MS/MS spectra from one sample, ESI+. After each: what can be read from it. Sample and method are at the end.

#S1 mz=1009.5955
large [over 30%]:
70.065 [C4H8N+]; 229.154 [C11H21N2O3+]
medium [10 to 30%]:
86.096 [C5H12N+]; 136.076 [C8H10NO+]
small [up to 10%]:
505.302
-> [2M+H]+ of C26H40N4O6; a weak lead is CCC(C)C(NC(=O)C1CCCN1C(=O)C(NC(=O)C(N)Cc1ccc(O)cc1)C(C)CC)C(=O)O or something close to it. This ion alone may not settle the call. (p = 0.52). Elutes at 4.3 min.

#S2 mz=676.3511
large [over 30%]:
86.096 [C5H12N+]
medium [10 to 30%]:
70.065 [C4H8N+]; 143.118 [C7H15N2O+]
small [up to 10%]:
60.045 [C2H6NO+]; 84.044 [C4H6NO+]; 120.081 [C8H10N+]; 148.060 [C5H10NO4+]; 157.061 [C6H9N2O3+]; 219.098; 393.161 [C14H25N4O9+]
-> Ion formula probably C28H50N7O12+. This ion alone may not settle the call. (p = 0.73). Elutes at 3.9 min.

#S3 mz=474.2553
large [over 30%]:
70.065 [C4H8N+]; 72.081 [C4H10N+]; 86.096 [C5H12N+]; 186.124 [C8H16N3O2+]
medium [10 to 30%]:
84.044 [C4H6NO+]; 127.086 [C6H11N2O+]; 141.102 [C7H13N2O+]; 197.128 [C10H17N2O2+]; 214.118 [C9H16N3O3+]; 243.134 [C11H19N2O4+]
-> Likely formula C20H35N5O8 ([M+H]+, ion C20H36N5O8+). This scan alone may not settle the call. (p = 0.70). Elutes at 3.8 min.

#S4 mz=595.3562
large [over 30%]:
86.096 [C5H12N+]; 110.071 [C5H8N3+]; 178.134 [C10H16N3+]; 595.356 [precursor]
medium [10 to 30%]:
70.065 [C4H8N+]; 223.155 [C11H19N4O+]; 251.150 [C12H19N4O2+]; 478.277 [C22H36N7O5+]
small [up to 10%]:
83.060 [C4H7N2+]; 347.181
-> Ion formula probably C27H47N8O7+. (p = 0.54). Elutes at 3.8 min.

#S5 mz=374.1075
large [over 30%]:
124.039 [C6H6NO2+]; 198.076 [C9H12NO4+]
medium [10 to 30%]:
85.028 [C4H5O2+]; 86.096 [C5H12N+]; 106.029 [C6H4NO+]; 141.018 [C6H5O4+]; 180.065 [C9H10NO3+]; 374.106 [precursor]
small [up to 10%]:
70.065 [C4H8N+]; 84.081 [C5H10N+]
-> Likely formula C15H19NO10 ([M+H]+, ion C15H20NO10+). Class: Organooxygen compounds. (p = 0.83). Elutes at 1.6 min.
Candidates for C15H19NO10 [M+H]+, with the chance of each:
  O=C(OCC(O)COC1OC(C(=O)O)C(O)C(O)C1O)c1cccnc1 (in silico): 8%
  O=C(OCC(CO)OC1OC(C(=O)O)C(O)C(O)C1O)c1cccnc1 (in silico): 4%
  none of these: 88%

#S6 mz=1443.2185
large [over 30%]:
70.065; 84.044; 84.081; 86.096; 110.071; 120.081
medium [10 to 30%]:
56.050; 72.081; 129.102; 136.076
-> Fragments with one fitting formula: 136.076 C8H10NO+, 129.102 C6H13N2O+, 120.081 C8H10N+, 110.071 C5H8N3+, 86.096 C5H12N+, 84.081 C5H10N+, 84.044 C4H6NO+, 72.081 C4H10N+, 70.065 C4H8N+, 56.050 C3H6N+. No confident formula. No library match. Elutes at 4.9 min.

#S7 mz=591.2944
large [over 30%]:
70.065 [C4H8N+]; 86.096 [C5H12N+]; 104.053 [C4H10NS+]; 141.102 [C7H13N2O+]; 159.092 [C10H11N2+]; 300.170; 431.209 [C22H31N4O3S+]
medium [10 to 30%]:
113.107 [C6H13N2+]; 132.081 [C9H10N+]; 272.176 [C16H22N3O+]
-> Ion formula probably C28H43N6O6S+. (p = 0.59). Elutes at 4.4 min.
Candidates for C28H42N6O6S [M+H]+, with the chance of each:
  CSCCC(NC(=O)C(Cc1c[nH]c2ccccc12)NC(=O)C(N)CC(C)C)C(=O)NC(C)C(=O)NC(C)C(=O)O (in silico): 9%
  CSCCC(NC(=O)C(C)N)C(=O)NC(CC(C)C)C(=O)NC(Cc1c[nH]c2ccccc12)C(=O)NC(C)C(=O)O: 6%
  none of these: 85%

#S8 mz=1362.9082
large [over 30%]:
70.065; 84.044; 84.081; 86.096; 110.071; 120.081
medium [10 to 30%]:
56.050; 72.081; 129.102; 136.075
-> Fragments with one fitting formula: 136.075 C8H10NO+, 129.102 C6H13N2O+, 120.081 C8H10N+, 110.071 C5H8N3+, 86.096 C5H12N+, 84.081 C5H10N+, 84.044 C4H6NO+, 72.081 C4H10N+, 70.065 C4H8N+, 56.050 C3H6N+. No confident formula. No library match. Elutes at 4.9 min.

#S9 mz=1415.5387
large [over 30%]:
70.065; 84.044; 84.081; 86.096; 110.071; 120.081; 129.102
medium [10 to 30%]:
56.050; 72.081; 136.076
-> Fragments with one fitting formula: 136.076 C8H10NO+, 129.102 C6H13N2O+, 120.081 C8H10N+, 110.071 C5H8N3+, 86.096 C5H12N+, 84.081 C5H10N+, 84.044 C4H6NO+, 72.081 C4H10N+, 70.065 C4H8N+, 56.050 C3H6N+. No confident formula. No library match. Elutes at 4.9 min.

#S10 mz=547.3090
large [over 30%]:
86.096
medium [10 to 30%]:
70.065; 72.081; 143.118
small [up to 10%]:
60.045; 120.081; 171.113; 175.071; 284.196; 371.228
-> Fragments with one fitting formula: 171.113 C8H15N2O2+, 143.118 C7H15N2O+, 120.081 C8H10N+, 86.096 C5H12N+, 72.081 C4H10N+, 70.065 C4H8N+, 60.045 C2H6NO+. No confident formula. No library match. Elutes at 4.0 min.

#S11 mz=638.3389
large [over 30%]:
86.096 [C5H12N+]; 136.076 [C8H10NO+]; 243.134 [C11H19N2O4+]
medium [10 to 30%]:
70.065 [C4H8N+]; 215.139 [C10H19N2O3+]; 277.155 [C15H21N2O3+]; 406.196 [C20H28N3O6+]
small [up to 10%]:
102.055 [C4H8NO2+]; 119.049 [C8H7O+]; 249.159 [C14H21N2O2+]
-> Likely formula C30H47N5O10 ([M+H]+, ion C30H48N5O10+). (p = 0.84). Elutes at 4.0 min.

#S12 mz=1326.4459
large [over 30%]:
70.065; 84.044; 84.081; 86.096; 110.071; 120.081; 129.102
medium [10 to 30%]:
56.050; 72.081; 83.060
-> Fragments with one fitting formula: 129.102 C6H13N2O+, 120.081 C8H10N+, 110.071 C5H8N3+, 86.096 C5H12N+, 84.081 C5H10N+, 84.044 C4H6NO+, 83.060 C4H7N2+, 72.081 C4H10N+, 70.065 C4H8N+, 56.050 C3H6N+. No confident formula. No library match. Elutes at 4.9 min.

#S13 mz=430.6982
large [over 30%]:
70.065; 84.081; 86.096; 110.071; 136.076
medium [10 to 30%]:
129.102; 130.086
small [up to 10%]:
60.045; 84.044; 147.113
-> Fragments with one fitting formula: 147.113 C6H15N2O2+, 136.076 C8H10NO+, 130.086 C6H12NO2+, 129.102 C6H13N2O+, 110.071 C5H8N3+, 86.096 C5H12N+, 84.081 C5H10N+, 84.044 C4H6NO+, 70.065 C4H8N+, 60.045 C2H6NO+. No confident formula. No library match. Elutes at 3.1 min.

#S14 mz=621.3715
large [over 30%]:
70.065 [C4H8N+]; 86.096 [C5H12N+]; 110.071 [C5H8N3+]; 235.119 [C11H15N4O2+]; 437.250 [C20H33N6O5+]; 621.371 [precursor]
medium [10 to 30%]:
74.060 [C3H8NO+]; 136.076 [C8H10NO+]; 166.061 [C7H8N3O2+]; 207.124 [C10H15N4O+]
-> Likely formula C29H48N8O7 ([M+H]+, ion C29H49N8O7+). (p = 0.88). Elutes at 3.7 min.

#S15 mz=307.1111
large [over 30%]:
146.060 [C9H8NO+]; 307.111 [precursor]
medium [10 to 30%]:
69.045 [C3H5N2+]; 70.065 [C4H8N+]; 87.026 [C4H7S+]; 106.065 [C7H8N+]; 147.092 [C9H11N2+]; 175.087 [C10H11N2O+]; 189.069 [C7H13N2O2S+]; 216.084 [C13H14NS+]
-> Likely formula C15H18N2O3S ([M+H]+, ion C15H19N2O3S+). (p = 0.75). Elutes at 3.4 min.

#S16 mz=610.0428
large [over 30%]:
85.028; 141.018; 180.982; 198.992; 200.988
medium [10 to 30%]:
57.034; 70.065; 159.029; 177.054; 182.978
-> Fragments with one fitting formula: 159.029 C6H7O5+, 141.018 C6H5O4+, 85.028 C4H5O2+, 70.065 C4H8N+, 57.034 C3H5O+. No confident formula. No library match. Elutes at 4.7 min.

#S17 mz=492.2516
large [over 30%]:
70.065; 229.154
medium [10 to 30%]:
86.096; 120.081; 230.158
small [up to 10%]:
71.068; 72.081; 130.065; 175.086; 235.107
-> Ion formula probably C24H35N4O7+. What was isolated is the M+1 isotope of that ion. (p = 0.61). Elutes at 4.4 min.

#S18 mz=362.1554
large [over 30%]:
86.096 [C5H12N+]; 88.039 [C3H6NO2+]; 231.061 [C8H11N2O6+]
medium [10 to 30%]:
70.029 [C3H4NO+]; 70.065 [C4H8N+]; 74.060 [C3H8NO+]; 110.071 [C5H8N3+]; 132.102 [C6H14NO2+]; 158.045 [C6H8NO4+]; 185.056 [C7H9N2O4+]
-> Likely formula C14H23N3O8 ([M+H]+, ion C14H24N3O8+). (p = 0.95). Elutes at 3.1 min.
Candidates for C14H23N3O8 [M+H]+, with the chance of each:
  Asp-Asp-Ile, CCC(C)C(NC(=O)C(CC(=O)O)NC(=O)C(N)CC(=O)O)C(=O)O: 15%
  Asp-Asp-Leu, CC(C)CC(NC(=O)C(CC(=O)O)NC(=O)C(N)CC(=O)O)C(=O)O: 14%
  none of these: 71%

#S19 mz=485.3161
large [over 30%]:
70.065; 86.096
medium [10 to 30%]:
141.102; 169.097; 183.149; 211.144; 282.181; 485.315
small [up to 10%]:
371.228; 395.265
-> Likely formula C23H41N5O6 ([M+H]+, ion C23H42N5O6+). Class: Polypeptides. What was isolated is the M+1 isotope of that ion. (p = 0.86). Elutes at 4.1 min.

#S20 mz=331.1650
large [over 30%]:
70.065 [C4H8N+]; 72.081 [C4H10N+]; 86.096 [C5H12N+]; 116.071 [C5H10NO2+]; 120.081 [C8H10N+]
medium [10 to 30%]:
71.069; 143.118 [C7H15N2O+]; 166.087 [C9H12NO2+]; 185.093 [C8H13N2O3+]; 192.030 [C9H6NO4+]
-> Ion formula C18H23N2O4+; adduct and structure open. This scan alone may not settle the call. (p = 0.96). Elutes at 1.7 min.
Candidates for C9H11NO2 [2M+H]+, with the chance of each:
  Phenylalanine, NC(Cc1ccccc1)C(=O)O: 20%
  none of these: 80%

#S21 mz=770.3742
large [over 30%]:
136.076 [C8H10NO+]; 770.373 [precursor]
medium [10 to 30%]:
84.081 [C5H10N+]; 86.096 [C5H12N+]; 217.082 [C8H13N2O5+]
small [up to 10%]:
74.060 [C3H8NO+]; 129.066 [C5H9N2O2+]; 129.102 [C6H13N2O+]; 171.076 [C7H11N2O3+]; 189.087 [C7H13N2O4+]
-> Likely formula C34H55N7O11S ([M+H]+, ion C34H56N7O11S+). Class: Polypeptides. (p = 0.90). Elutes at 3.6 min.

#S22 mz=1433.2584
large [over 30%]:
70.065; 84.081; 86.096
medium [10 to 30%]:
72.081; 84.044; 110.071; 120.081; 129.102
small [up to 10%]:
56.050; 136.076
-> Fragments with one fitting formula: 136.076 C8H10NO+, 129.102 C6H13N2O+, 120.081 C8H10N+, 110.071 C5H8N3+, 86.096 C5H12N+, 84.081 C5H10N+, 84.044 C4H6NO+, 72.081 C4H10N+, 70.065 C4H8N+, 56.050 C3H6N+. No confident formula. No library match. Elutes at 4.9 min.

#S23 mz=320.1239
large [over 30%]:
70.029 [C3H4NO+]; 70.065 [C4H8N+]; 146.060 [C9H8NO+]; 159.092 [C10H11N2+]; 188.070 [C11H10NO2+]; 274.118 [C14H16N3O3+]; 320.123 [precursor]
medium [10 to 30%]:
130.065 [C9H8N+]; 132.081 [C9H10N+]; 205.097 [C11H13N2O2+]
-> [M+H]+ of C15H17N3O5; a weak lead is NC(CC(=O)NC(Cc1c[nH]c2ccccc12)C(=O)O)C(=O)O or something close to it. Class: Carboxylic acids and derivatives. (p = 0.52). Elutes at 3.5 min.
Candidates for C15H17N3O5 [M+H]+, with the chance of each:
  NC(CC(=O)NC(Cc1c[nH]c2ccccc12)C(=O)O)C(=O)O: 40%
  aspartyltryptophan, NC(CC(=O)O)C(=O)NC(Cc1c[nH]c2ccccc12)C(=O)O: 21%
  none of these: 39%

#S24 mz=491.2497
large [over 30%]:
70.065 [C4H8N+]; 229.154 [C11H21N2O3+]
medium [10 to 30%]:
86.096 [C5H12N+]; 120.081 [C8H10N+]
small [up to 10%]:
130.065 [C9H8N+]; 235.107 [C12H15N2O3+]
-> Ion formula C24H35N4O7+; adduct and structure open. This scan alone may not settle the call. (p = 0.94). Elutes at 4.4 min.

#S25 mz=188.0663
large [over 30%]:
123.055; 126.030 [C4H4N3O2+]; 144.040 [C4H6N3O3+]; 188.066 [precursor]
medium [10 to 30%]:
68.049 [C4H6N+]; 70.065 [C4H8N+]
small [up to 10%]:
98.060 [C5H8NO+]; 116.071 [C5H10NO2+]; 142.086
-> Ion formula C6H10N3O4+; adduct and structure open. Class: Azoles. (p = 1.00). Elutes at 1.6 min.

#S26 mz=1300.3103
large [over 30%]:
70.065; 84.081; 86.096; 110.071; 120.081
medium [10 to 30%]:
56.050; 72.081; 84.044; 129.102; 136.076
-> Fragments with one fitting formula: 136.076 C8H10NO+, 129.102 C6H13N2O+, 120.081 C8H10N+, 110.071 C5H8N3+, 86.096 C5H12N+, 84.081 C5H10N+, 84.044 C4H6NO+, 72.081 C4H10N+, 70.065 C4H8N+, 56.050 C3H6N+. No confident formula. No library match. Elutes at 4.9 min.

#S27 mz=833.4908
large [over 30%]:
130.065 [C9H8N+]; 159.091 [C10H11N2+]; 170.060 [C11H8NO+]; 186.128 [C13H16N+]; 241.133 [C15H17N2O+]; 258.159 [C15H20N3O+]; 286.154 [C16H20N3O2+]; 417.250
medium [10 to 30%]:
132.081 [C9H10N+]; 187.087 [C11H11N2O+]
-> Ion formula probably C44H65N8O8+. (p = 0.54). Elutes at 4.6 min.

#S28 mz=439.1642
large [over 30%]:
106.065 [C7H8N+]; 110.071 [C5H8N3+]; 128.053 [C6H10NS+]; 174.058 [C7H12NO2S+]; 191.085; 324.137 [C15H22N3O3S+]
medium [10 to 30%]:
70.065 [C4H8N+]; 86.096 [C5H12N+]; 143.118 [C7H15N2O+]; 177.102 [C10H13N2O+]
-> Likely formula C19H26N4O6S ([M+H]+, ion C19H27N4O6S+). Class: Carboxylic acids and derivatives. (p = 0.90). Elutes at 3.7 min.

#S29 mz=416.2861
large [over 30%]:
70.065 [C4H8N+]; 72.081 [C4H10N+]; 86.096 [C5H12N+]; 120.081 [C8H10N+]; 129.102 [C6H13N2O+]; 332.132; 416.287 [precursor]
medium [10 to 30%]:
84.081 [C5H10N+]; 130.086 [C6H12NO2+]; 147.113 [C6H15N2O2+]
-> Ion formula probably C19H38N5O5+. (p = 0.56). Elutes at 1.6 min.

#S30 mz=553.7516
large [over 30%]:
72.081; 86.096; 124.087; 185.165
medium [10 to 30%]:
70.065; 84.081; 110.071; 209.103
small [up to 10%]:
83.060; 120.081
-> Fragments with one fitting formula: 124.087 C6H10N3+, 120.081 C8H10N+, 110.071 C5H8N3+, 86.096 C5H12N+, 84.081 C5H10N+, 83.060 C4H7N2+, 72.081 C4H10N+, 70.065 C4H8N+. No confident formula. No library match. Elutes at 3.5 min.

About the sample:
Organism: Mus musculus
MS platform: Q Exactive
This injection: material: cecum; extract: 70% methanol
Title: BAAT knockout mouse metabolome
Repository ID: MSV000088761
